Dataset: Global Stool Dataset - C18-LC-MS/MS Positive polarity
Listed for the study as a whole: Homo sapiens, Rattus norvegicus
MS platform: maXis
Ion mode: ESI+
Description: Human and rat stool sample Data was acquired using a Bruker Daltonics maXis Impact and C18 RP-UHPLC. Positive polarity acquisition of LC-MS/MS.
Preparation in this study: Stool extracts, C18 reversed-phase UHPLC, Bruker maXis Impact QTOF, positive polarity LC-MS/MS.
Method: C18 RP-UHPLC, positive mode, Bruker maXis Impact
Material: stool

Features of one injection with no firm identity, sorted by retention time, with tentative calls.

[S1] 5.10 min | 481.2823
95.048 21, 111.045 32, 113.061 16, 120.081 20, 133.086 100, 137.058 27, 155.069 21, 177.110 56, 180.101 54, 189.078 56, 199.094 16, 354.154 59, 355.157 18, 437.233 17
Small ions: 133.086 C6H13O3+, 120.081 C8H10N+. Often a marker: 133.086 (polyethylene glycol unit), 120.081 (phenylalanine immonium); isomers are possible.

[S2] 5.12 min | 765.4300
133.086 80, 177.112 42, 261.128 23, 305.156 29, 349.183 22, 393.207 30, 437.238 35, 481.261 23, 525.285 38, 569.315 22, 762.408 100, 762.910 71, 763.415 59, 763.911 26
No confident match or formula.

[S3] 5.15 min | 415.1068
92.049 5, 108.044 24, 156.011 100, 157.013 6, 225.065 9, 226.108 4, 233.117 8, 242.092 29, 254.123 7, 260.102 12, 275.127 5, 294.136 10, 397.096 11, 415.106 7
Mass differences fit H2O to 397.096. Small ions: 108.044 C6H6NO+, 92.049 C6H6N+. Formula candidates: C19H19N4O5S+ (score 0.15, explains 93%).

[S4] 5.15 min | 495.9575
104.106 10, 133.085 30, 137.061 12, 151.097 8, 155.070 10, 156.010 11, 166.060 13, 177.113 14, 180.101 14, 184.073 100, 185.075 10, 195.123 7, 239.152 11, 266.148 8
Small ions: 155.070 C8H11O3+, 104.106 C5H14NO+.

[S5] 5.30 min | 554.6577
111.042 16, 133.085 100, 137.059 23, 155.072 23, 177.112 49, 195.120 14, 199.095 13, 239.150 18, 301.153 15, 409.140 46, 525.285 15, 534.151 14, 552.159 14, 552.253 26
Unknown.

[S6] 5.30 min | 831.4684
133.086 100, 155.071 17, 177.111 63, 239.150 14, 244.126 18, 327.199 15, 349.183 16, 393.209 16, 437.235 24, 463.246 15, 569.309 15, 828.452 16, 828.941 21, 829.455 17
Small ions: 133.086 C6H13O3+. Often a marker: 133.086 (polyethylene glycol unit); isomers are possible.

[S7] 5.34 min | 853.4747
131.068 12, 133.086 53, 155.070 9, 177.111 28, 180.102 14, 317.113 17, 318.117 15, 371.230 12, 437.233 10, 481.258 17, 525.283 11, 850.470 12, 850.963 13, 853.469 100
Small ions: 155.070 C8H11O3+, 133.086 C6H13O3+. Often a marker: 133.086 (polyethylene glycol unit); isomers are possible.

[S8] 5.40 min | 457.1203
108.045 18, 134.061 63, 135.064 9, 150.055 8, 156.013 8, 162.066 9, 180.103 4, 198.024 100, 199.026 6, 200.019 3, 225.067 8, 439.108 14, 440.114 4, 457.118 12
Mass differences fit H2O to 439.108. Small ions: 108.045 C6H6NO+. Formula candidates: C18H25N4O6S2+ (score 0.18, explains 100%).
